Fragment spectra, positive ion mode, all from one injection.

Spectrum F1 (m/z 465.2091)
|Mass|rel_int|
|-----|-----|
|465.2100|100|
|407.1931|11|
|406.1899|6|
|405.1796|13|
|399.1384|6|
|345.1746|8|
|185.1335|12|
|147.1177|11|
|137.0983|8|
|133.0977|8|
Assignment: Best ion formula, uncertain: C22H34NaO9+. This scan alone may not settle the call. Retention time: 4.7 min.

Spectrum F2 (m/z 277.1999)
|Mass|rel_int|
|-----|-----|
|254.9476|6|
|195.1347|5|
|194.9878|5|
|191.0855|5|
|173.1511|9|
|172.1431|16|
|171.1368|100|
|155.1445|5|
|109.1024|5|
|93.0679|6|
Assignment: Best ion formula, uncertain: C14H29O5+. This scan alone may not settle the call. (p = 0.76). Retention time: 4.8 min.
Fragment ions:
- 171.1368: C10H19O2+

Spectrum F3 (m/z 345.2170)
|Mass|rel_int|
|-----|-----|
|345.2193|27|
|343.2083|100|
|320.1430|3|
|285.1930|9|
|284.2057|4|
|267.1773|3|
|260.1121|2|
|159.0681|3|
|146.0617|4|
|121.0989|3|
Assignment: Best ion formula, uncertain: C20H29N2O3+. This scan alone may not settle the call. Some main peaks are unassigned, so the spectrum may be mixed. Retention time: 4.8 min.

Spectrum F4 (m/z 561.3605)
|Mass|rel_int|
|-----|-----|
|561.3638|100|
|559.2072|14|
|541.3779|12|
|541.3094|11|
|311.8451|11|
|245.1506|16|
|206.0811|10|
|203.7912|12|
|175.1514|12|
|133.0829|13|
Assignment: Best ion formula, uncertain: C27H54NaO10+. Another ion of the same compound would help confirm this. Retention time: 4.8 min.

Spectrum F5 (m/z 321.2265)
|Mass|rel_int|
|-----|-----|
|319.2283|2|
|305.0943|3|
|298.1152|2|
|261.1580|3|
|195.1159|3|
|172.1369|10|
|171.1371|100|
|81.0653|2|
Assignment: Likely 2-[2-[2-(2-hydroxyethoxy)ethoxy]ethoxy]ethyl octanoate, CCCCCCCC(=O)OCCOCCOCCOCCO (C16H32O6, [M+H]+). This scan alone may not settle the call. (p = 0.74). Retention time: 4.8 min.
Fragment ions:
- 171.1371: C10H19O2+ (piece *CCOC(=O)CCCCCCC)
Structure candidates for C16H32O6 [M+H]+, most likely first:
- 0.74 2-[2-[2-(2-hydroxyethoxy)ethoxy]ethoxy]ethyl octanoate, CCCCCCCC(=O)OCCOCCOCCOCCO
- 0.26 not listed

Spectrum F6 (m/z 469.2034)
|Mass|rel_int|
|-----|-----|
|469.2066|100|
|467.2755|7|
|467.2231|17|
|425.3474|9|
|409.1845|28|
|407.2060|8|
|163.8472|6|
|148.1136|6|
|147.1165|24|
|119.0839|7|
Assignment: Best ion formula, uncertain: C21H34NaO10+. This scan alone may not settle the call. Retention time: 4.8 min.

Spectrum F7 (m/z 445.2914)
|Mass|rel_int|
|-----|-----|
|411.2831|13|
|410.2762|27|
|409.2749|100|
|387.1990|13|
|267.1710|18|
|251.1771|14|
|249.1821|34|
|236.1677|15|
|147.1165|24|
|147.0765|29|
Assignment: Best ion formula, uncertain: C27H41O5+. This scan alone may not settle the call. Some main peaks are unassigned, so the spectrum may be mixed. Retention time: 4.8 min.

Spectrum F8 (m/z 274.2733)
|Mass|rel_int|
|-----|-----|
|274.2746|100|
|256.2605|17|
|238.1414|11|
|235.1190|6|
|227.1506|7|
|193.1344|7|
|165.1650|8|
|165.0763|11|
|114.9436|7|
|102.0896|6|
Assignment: Best ion formula, uncertain: C16H36NO2+. Retention time: 4.8 min.

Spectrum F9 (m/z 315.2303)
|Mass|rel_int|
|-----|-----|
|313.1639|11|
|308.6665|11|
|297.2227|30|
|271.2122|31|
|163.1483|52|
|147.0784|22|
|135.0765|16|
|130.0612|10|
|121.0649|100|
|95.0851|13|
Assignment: Fragments with one fitting formula: 163.1483 C12H19+, 121.0649 C8H9O+, 95.0851 C7H11+. Retention time: 4.8 min.

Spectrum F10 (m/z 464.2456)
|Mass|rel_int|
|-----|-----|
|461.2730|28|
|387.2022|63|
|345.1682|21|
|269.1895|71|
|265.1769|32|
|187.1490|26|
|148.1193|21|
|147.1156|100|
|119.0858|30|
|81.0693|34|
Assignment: Best ion formula, uncertain: C21H38NO10+. This scan alone may not settle the call. (p = 0.51). Retention time: 4.8 min.
Fragment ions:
- 387.2022: C19H31O8+ (loss of C2H7NO2)
- 345.1682: C20H25O5+
- 269.1895: C19H25O+
- 147.1156: C11H15+
- 119.0858: C9H11+
- 81.0693: C6H9+

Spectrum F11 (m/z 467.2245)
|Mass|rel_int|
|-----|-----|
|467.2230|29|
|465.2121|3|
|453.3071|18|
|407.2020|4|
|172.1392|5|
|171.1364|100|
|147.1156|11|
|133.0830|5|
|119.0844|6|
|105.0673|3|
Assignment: Best ion formula, uncertain: C22H36NaO9+. This scan alone may not settle the call. Retention time: 4.9 min.

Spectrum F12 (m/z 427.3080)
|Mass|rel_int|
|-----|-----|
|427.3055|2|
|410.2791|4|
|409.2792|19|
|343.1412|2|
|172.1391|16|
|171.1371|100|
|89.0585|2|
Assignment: Ranked ion formulas (unconfirmed): C25H39N4O2+ 0.36. Retention time: 4.9 min.

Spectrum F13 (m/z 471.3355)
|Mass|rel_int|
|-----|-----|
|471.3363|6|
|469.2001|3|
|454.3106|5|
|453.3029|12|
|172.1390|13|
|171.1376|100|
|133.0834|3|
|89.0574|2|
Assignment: Ranked ion formulas (unconfirmed): C24H47N4O3S+ 0.11. Retention time: 4.9 min.

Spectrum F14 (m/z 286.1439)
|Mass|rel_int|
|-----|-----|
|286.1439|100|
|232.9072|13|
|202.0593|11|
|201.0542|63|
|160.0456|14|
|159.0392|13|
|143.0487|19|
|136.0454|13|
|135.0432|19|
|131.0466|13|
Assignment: [M+H]+ of C17H19NO3; best candidate, uncertain: Piperine, O=C(C=CC=Cc1ccc2c(c1)OCO2)N1CCCCC1. Retention time: 4.9 min.

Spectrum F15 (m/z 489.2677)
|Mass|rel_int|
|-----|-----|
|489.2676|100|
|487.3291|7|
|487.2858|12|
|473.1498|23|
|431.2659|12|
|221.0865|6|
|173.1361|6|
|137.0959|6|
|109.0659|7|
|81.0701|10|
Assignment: Best ion formula, uncertain: C22H42NaO10+. This scan alone may not settle the call. Retention time: 4.9 min.

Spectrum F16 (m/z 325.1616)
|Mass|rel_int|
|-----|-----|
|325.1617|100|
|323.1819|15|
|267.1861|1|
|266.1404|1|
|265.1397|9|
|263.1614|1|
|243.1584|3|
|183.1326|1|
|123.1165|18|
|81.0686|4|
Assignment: Best ion formula, uncertain: C15H26NaO6+. This scan alone may not settle the call. (p = 0.82). Retention time: 5.0 min.
Fragment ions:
- 325.1617: C15H26NaO6+ (precursor)
- 265.1397: C13H22NaO4+ (loss of C2H4O2)
- 263.1614: C14H24NaO3+ (loss of CH2O3)
- 243.1584: C13H23O4+ (loss of C2H3NaO2)
- 123.1165: C9H15+

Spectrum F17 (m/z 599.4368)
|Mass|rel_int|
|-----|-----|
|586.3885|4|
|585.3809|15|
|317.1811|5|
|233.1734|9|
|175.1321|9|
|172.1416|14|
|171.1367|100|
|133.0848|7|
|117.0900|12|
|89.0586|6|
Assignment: [M+H]+ of C30H62O11; a weak lead is PPG (10), CC(O)COC(C)COC(C)COC(C)COC(C)COC(C)COC(C)COC(C)COC(C)COC(C)CO or something close to it. This scan alone may not settle the call. (p = 0.69). Retention time: 5.0 min.
Fragment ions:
- 233.1734: C12H25O4+
- 175.1321: C9H19O3+
- 171.1367: C10H19O2+
- 133.0848: C6H13O3+
- 117.0900: C6H13O2+
- 89.0586: C4H9O2+
Structure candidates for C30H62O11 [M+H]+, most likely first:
- 0.46 PPG (10), CC(O)COC(C)COC(C)COC(C)COC(C)COC(C)COC(C)COC(C)COC(C)COC(C)CO
- 0.16 CC(O)COC(C)COC(C)COC(C)COC(C)COCC(C)OCC(C)OCC(C)OCC(C)OCC(C)O
- 0.38 not listed

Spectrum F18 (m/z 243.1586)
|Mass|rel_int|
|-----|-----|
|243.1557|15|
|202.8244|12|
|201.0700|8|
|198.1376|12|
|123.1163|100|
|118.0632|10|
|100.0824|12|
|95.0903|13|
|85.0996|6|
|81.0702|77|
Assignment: Ion C13H23O4+, likely [M+H]+ of C13H22O4; structure open. This scan alone may not settle the call. (p = 0.88). Retention time: 5.0 min.
Fragment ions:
- 243.1557: C13H23O4+ (precursor)
- 123.1163: C9H15+
- 81.0702: C6H9+

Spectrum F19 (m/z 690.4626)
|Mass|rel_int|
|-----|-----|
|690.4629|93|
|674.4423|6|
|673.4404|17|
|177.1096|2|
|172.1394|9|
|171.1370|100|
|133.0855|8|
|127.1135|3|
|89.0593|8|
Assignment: Likely CCCCCCCC(=O)OCCOCCOCCOCCOCCOCCOCCOCCOCCOCCOCCOCCO (C32H64O14, [M+NH4]+). Class: Fatty Acyls. (p = 0.77). Retention time: 5.0 min.
Fragment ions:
- 690.4629: C32H68NO14+ (precursor)
- 171.1370: C10H19O2+ (piece *CCOC(=O)CCCCCCC)
- 133.0855: C6H13O3+ (piece *CCOCCOCCO)
- 89.0593: C4H9O2+ (piece *CCOCCO)
Structure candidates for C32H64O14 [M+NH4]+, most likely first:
- 0.77 CCCCCCCC(=O)OCCOCCOCCOCCOCCOCCOCCOCCOCCOCCOCCOCCO
- 0.23 not listed

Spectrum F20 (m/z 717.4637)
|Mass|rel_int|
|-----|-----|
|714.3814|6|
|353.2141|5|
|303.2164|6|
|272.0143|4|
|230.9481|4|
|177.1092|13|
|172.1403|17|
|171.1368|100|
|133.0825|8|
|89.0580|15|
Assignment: Best ion formula, uncertain: C34H69O15+. (p = 0.59). Retention time: 5.0 min.
Fragment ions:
- 353.2141: C16H33O8+
- 303.2164: C16H31O5+
- 171.1368: C10H19O2+
Structure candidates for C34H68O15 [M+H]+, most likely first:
- 0.14 CCCCC(CC)C(=O)OCCOCCOCCOCCOCCOCCOCCOCCOCCOCCOCCOCCOCCO
- 0.10 CCCCCCCC(=O)OCCOCCOCCOCCOCCOCCOCCOCCOCCOCCOCCOCCOCCO
- 0.76 not listed

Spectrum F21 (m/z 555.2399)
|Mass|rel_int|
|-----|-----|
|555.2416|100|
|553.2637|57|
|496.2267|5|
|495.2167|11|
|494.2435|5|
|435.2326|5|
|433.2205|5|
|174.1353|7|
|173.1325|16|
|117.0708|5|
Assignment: Best ion formula, uncertain: C25H40NaO12+. Another ion of the same compound would help confirm this. Retention time: 5.1 min.

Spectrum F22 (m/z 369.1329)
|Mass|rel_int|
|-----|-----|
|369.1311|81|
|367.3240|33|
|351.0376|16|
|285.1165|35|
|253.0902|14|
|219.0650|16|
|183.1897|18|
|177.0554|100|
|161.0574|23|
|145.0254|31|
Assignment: Ion C21H21O6+, likely [M+H]+ of C21H20O6; structure open. Retention time: 5.1 min.

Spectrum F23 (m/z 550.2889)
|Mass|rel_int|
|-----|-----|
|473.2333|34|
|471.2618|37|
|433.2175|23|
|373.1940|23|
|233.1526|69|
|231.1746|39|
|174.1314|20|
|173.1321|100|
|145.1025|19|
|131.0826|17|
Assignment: Best ion formula, uncertain: C25H44NO12+. This scan alone may not settle the call. (p = 0.87). Retention time: 5.1 min.
Fragment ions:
- 233.1526: C15H21O2+
- 231.1746: C16H23O+
- 173.1321: C13H17+

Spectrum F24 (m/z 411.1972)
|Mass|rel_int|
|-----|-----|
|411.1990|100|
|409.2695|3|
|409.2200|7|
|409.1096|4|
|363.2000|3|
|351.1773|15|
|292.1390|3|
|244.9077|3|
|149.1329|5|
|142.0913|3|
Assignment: Best ion formula, uncertain: C19H32NaO8+. This scan alone may not settle the call. Retention time: 5.1 min.

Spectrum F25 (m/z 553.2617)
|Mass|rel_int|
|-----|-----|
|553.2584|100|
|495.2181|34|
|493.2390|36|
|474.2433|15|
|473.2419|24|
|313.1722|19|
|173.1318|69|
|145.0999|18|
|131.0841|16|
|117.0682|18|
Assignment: Best ion formula, uncertain: C26H42NaO11+. (p = 0.82). Retention time: 5.1 min.
Fragment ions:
- 553.2584: C26H42NaO11+ (precursor)
- 495.2181: C23H36NaO10+ (loss of C3H6O)
- 493.2390: C24H38NaO9+ (loss of C2H4O2)
- 173.1318: C13H17+
- 145.0999: C11H13+

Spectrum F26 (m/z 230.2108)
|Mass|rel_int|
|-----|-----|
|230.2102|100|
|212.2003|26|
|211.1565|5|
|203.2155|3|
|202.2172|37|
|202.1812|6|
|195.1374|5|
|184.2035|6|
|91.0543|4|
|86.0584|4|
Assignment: Ion C13H28NO2+, likely [M+H]+ of C13H27NO2; structure open. This scan alone may not settle the call. (p = 0.83). Retention time: 5.1 min.
Fragment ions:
- 230.2102: C13H28NO2+ (precursor)
- 212.2003: C13H26NO+ (loss of H2O)
- 202.2172: C12H28NO+ (loss of CO)
- 91.0543: C7H7+

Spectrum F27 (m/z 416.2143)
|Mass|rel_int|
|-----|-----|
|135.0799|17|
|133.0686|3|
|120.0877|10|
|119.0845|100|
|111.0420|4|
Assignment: Best ion formula, uncertain: C17H30N5O7+. The call may need more than this one scan. (p = 0.53). Retention time: 5.1 min.
Fragment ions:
- 135.0799: C9H11O+
- 119.0845: C9H11+

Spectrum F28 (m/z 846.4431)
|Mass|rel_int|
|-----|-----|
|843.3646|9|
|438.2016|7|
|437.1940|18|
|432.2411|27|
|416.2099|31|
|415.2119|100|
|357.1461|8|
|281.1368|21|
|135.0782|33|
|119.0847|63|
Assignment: Best ion formula, uncertain: C48H64NO12+. Another ion of the same compound would help confirm this. (p = 0.70). Retention time: 5.1 min.
Fragment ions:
- 437.1940: C26H29O6+
- 432.2411: C17H38NO11+
- 416.2099: C16H34NO11+
- 415.2119: C24H31O6+
- 357.1461: C24H21O3+
- 281.1368: C15H21O5+
- 119.0847: C9H11+

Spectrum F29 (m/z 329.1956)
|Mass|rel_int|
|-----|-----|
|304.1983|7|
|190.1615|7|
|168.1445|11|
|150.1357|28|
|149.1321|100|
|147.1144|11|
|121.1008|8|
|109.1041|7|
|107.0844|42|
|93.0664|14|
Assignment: Best ion formula, uncertain: C17H29O6+. This scan alone may not settle the call. (p = 0.79). Retention time: 5.2 min.
Fragment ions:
- 149.1321: C11H17+
- 121.1008: C9H13+
- 107.0844: C8H11+

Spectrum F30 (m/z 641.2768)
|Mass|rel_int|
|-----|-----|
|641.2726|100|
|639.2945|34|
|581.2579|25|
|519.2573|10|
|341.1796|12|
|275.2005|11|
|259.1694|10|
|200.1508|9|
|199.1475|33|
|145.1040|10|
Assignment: No annotation. Retention time: 5.2 min.

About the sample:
Organism or sample type: Homo sapiens
Instrument: maXis
Study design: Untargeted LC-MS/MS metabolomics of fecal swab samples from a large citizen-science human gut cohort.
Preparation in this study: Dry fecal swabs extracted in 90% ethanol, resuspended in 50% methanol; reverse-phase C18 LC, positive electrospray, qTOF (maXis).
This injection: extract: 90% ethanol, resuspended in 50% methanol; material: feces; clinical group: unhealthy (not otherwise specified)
Dataset: AmericanGut3K dataset
